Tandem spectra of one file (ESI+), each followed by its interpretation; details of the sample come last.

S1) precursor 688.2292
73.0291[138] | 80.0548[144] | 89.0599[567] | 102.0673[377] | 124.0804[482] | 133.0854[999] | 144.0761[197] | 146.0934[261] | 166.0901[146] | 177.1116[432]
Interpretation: Fragments with one fitting formula: 89.0599 C4H9O2+, 73.0291 C3H5O2+. No formula scored well. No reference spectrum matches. Eluted at 4.9 min.

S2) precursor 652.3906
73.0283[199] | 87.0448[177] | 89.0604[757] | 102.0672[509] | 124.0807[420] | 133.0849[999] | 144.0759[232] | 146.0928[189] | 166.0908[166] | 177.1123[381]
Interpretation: Fragments with one fitting formula: 89.0604 C4H9O2+, 87.0448 C4H7O2+, 73.0283 C3H5O2+. No formula scored well. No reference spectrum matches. Eluted at 5.0 min.

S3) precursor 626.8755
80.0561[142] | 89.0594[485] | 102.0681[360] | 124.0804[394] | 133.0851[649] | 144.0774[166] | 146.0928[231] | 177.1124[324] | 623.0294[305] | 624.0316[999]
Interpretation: Fragments with one fitting formula: 89.0594 C4H9O2+. No formula scored well. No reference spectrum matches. Eluted at 5.0 min.

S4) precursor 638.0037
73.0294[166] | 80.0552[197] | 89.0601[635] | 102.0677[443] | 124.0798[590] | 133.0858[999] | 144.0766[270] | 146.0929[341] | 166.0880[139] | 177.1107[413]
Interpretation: Fragments with one fitting formula: 89.0601 C4H9O2+. No formula scored well. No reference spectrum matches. Eluted at 5.0 min.

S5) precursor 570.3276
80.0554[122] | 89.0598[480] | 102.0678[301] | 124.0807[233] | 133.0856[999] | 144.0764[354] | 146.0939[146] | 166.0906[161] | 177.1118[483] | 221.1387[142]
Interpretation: Fragments with one fitting formula: 89.0598 C4H9O2+. No formula scored well. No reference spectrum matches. Eluted at 4.3 min.

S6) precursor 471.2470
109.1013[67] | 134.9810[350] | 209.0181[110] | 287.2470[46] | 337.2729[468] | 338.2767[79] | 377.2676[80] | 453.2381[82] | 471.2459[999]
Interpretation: Tentatively CCCCCC=CCC=CCCCCCCCC(=O)OCC(O)COP(=O)(O)OC or a related isomer (C22H41O7P, [M+Na]+). Eluted at 6.4 min.
Structure candidates for C22H41O7P [M+Na]+, most likely first: CCCCCC=CCC=CCCCCCCCC(=O)OCC(O)COP(=O)(O)OC (0.54) | CCCCCC=CCC=CCCCCCCCC(=O)OC(CO)COP(=O)(O)OC (in silico) (0.06) | not listed (0.40)
Annotated peaks: 109.1013: C8H13+ | 134.9810: CH5NaO4P+ | 209.0181: C4H11NaO6P+ | 337.2729: C21H37O3+ (CH4NaO4P lost) | 453.2381: C22H39NaO6P+ (H2O lost) | 471.2459: precursor

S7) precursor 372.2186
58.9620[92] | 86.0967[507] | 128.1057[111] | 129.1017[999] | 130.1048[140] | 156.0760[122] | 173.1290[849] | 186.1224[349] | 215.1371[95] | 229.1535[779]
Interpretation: Fragments with one fitting formula: 156.0760 C6H10N3O2+, 86.0967 C5H12N+. No formula scored well. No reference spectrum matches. Eluted at 2.6 min.

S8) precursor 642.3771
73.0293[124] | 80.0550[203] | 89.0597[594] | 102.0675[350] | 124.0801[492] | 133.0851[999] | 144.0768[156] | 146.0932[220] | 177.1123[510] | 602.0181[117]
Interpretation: Fragments with one fitting formula: 89.0597 C4H9O2+. No formula scored well. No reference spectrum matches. Eluted at 5.0 min.

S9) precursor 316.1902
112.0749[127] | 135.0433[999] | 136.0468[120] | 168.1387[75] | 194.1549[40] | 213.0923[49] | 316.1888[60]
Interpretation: Likely piperettine, O=C(CCCCC=Cc1ccc2c(c1)OCO2)N1CCCCC1 (C19H25NO3, [M+H]+). Eluted at 5.9 min.
Structure candidates for C19H25NO3 [M+H]+, most likely first: piperettine, O=C(CCCCC=Cc1ccc2c(c1)OCO2)N1CCCCC1 (0.79) | not listed (0.21)
Annotated peaks: 112.0749: C6H10NO+ (piece *C(=O)N1CCCCC1) | 135.0433: C8H7O2+ (C11H19NO lost) | 168.1387: C10H18NO+ (piece *CCCCC(=O)N1CCCCC1) | 316.1888: precursor

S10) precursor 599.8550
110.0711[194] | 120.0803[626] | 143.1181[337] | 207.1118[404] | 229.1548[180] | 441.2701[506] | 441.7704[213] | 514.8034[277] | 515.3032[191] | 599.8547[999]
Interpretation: Fragments with one fitting formula: 143.1181 C7H15N2O+, 120.0803 C8H10N+. No formula scored well. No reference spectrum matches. Eluted at 3.2 min.

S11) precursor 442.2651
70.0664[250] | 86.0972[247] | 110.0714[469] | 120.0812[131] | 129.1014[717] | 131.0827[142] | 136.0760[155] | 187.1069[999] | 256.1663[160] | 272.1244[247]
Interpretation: Likely formula C20H35N5O6 ([M+H]+, ion C20H36N5O6+). Eluted at 3.0 min.
Structure candidates for C20H35N5O6 [M+H]+, most likely first: CC(NC(=O)C1CCCN1C(=O)C(NC(=O)C(NC(=O)CN)C(C)C)C(C)C)C(=O)O (in silico) (0.10) | not listed (0.90)
Annotated peaks: 86.0972: C5H12N+ | 110.0714: C5H8N3+ | 120.0812: C8H10N+ | 129.1014: C6H13N2O+ | 136.0760: C8H10NO+ | 187.1069: C8H15N2O3+

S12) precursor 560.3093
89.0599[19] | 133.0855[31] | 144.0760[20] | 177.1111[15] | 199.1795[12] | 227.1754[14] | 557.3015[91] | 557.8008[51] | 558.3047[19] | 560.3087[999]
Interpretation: Fragments with one fitting formula: 89.0599 C4H9O2+. No formula scored well. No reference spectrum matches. Eluted at 3.9 min.

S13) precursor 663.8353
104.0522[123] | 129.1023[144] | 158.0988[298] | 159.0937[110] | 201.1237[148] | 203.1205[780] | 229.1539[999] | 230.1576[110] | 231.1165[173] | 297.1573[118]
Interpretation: Fragments with one fitting formula: 129.1023 C6H13N2O+. No formula scored well. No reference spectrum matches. Eluted at 3.4 min.

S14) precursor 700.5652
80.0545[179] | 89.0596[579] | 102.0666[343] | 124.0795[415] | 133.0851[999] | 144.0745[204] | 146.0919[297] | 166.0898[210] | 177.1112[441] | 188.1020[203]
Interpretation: Fragments with one fitting formula: 89.0596 C4H9O2+. No formula scored well. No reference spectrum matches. Eluted at 5.0 min.

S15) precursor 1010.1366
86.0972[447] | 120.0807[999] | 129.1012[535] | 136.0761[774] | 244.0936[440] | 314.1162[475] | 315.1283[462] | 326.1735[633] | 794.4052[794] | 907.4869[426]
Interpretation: Fragments with one fitting formula: 136.0761 C8H10NO+, 120.0807 C8H10N+. No formula scored well. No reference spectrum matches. Eluted at 5.2 min.

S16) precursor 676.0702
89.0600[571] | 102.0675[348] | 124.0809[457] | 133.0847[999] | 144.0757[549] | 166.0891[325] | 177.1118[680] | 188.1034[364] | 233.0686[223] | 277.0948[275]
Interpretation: Fragments with one fitting formula: 89.0600 C4H9O2+. No formula scored well. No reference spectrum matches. Eluted at 4.9 min.

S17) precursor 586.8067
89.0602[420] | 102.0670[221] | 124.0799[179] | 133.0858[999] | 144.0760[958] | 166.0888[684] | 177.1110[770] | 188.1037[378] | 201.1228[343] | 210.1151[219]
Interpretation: Fragments with one fitting formula: 89.0602 C4H9O2+. No formula scored well. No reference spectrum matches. Eluted at 4.5 min.

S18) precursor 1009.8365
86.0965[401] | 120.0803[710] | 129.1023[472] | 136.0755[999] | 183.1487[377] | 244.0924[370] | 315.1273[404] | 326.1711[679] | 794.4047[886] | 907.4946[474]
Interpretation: Fragments with one fitting formula: 129.1023 C6H13N2O+, 120.0803 C8H10N+, 86.0965 C5H12N+. No formula scored well. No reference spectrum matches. Eluted at 5.2 min.

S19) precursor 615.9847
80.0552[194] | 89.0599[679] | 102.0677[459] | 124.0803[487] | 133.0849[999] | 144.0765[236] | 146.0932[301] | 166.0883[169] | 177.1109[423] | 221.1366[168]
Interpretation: Fragments with one fitting formula: 89.0599 C4H9O2+. No formula scored well. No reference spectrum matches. Eluted at 5.0 min.

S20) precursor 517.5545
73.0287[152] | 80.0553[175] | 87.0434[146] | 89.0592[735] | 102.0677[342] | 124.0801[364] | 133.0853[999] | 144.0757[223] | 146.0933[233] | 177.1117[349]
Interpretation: Fragments with one fitting formula: 89.0592 C4H9O2+, 87.0434 C4H7O2+, 73.0287 C3H5O2+. No formula scored well. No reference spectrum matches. Eluted at 4.4 min.

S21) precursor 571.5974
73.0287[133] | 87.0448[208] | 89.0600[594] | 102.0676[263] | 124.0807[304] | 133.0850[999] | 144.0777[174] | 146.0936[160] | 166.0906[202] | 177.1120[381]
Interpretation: Fragments with one fitting formula: 89.0600 C4H9O2+, 87.0448 C4H7O2+, 73.0287 C3H5O2+. No formula scored well. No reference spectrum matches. Eluted at 4.5 min.

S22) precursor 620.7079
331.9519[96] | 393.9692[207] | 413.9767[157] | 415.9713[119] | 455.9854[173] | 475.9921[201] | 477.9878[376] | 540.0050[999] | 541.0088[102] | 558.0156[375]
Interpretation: Reads as inorganic or metal-containing ion. Eluted at 5.1 min.

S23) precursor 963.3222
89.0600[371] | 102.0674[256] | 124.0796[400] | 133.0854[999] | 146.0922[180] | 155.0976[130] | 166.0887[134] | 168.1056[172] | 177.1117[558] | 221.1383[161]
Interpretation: Fragments with one fitting formula: 89.0600 C4H9O2+. No formula scored well. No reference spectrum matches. Eluted at 4.9 min.

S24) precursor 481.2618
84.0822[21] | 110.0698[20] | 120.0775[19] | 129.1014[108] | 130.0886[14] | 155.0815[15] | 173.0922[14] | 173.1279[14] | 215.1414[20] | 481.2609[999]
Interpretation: No formula scored well. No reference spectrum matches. Eluted at 3.0 min.

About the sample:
Organism: Homo sapiens
Acquired on: impact
Material: intestinal biopsy
Clinical group: inflammatory bowel disease
MassIVE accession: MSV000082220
